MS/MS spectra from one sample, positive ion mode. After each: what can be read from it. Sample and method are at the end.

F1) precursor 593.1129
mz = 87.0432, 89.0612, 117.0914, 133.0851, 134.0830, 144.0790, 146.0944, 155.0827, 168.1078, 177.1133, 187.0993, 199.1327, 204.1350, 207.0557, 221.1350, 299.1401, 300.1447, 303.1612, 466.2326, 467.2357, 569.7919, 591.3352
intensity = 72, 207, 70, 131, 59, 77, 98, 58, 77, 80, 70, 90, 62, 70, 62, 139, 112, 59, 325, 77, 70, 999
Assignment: Small ions: 117.0914 C6H13O2+, 87.0432 C4H7O2+. Retention 253 s.

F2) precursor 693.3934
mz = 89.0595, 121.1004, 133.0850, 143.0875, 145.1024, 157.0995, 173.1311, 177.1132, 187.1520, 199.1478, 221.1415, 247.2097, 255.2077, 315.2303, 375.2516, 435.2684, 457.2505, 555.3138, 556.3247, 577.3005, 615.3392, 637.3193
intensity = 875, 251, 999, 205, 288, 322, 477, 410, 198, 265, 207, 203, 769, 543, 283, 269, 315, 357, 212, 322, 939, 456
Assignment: Small ions: 121.1004 C9H13+, 89.0595 C4H9O2+. Retention 369 s.

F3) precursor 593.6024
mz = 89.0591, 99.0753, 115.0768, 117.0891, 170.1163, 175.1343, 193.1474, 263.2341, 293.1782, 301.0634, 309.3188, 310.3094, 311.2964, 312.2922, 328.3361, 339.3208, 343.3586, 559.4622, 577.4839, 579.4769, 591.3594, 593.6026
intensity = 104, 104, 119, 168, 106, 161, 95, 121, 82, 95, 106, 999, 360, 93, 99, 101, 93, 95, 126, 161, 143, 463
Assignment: Small ions: 89.0591 C4H9O2+. Retention 513 s.

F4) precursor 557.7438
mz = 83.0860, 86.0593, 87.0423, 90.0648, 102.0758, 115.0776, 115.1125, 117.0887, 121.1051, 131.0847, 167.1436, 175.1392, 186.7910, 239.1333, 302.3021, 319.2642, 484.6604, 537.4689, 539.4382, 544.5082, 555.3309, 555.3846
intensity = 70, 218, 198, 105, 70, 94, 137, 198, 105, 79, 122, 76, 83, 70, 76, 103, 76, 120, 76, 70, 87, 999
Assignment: Small ions: 167.1436 C11H19O+, 131.0847 C10H11+, 115.1125 C7H15O+, 86.0593 C4H8NO+, 83.0860 C6H11+. Retention 513 s.

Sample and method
Source: Homo sapiens
MS platform: maXis impact HD
Preparation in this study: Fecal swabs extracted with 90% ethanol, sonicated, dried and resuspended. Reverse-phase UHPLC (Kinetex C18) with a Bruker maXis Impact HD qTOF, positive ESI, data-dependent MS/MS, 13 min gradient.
Material: stool (fecal swab)
Extract: 90% ethanol-water
Method: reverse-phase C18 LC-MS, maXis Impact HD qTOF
Study: American Gut Phase 1 - Metabolomics
Tags: human, stool, fecal, metabolome
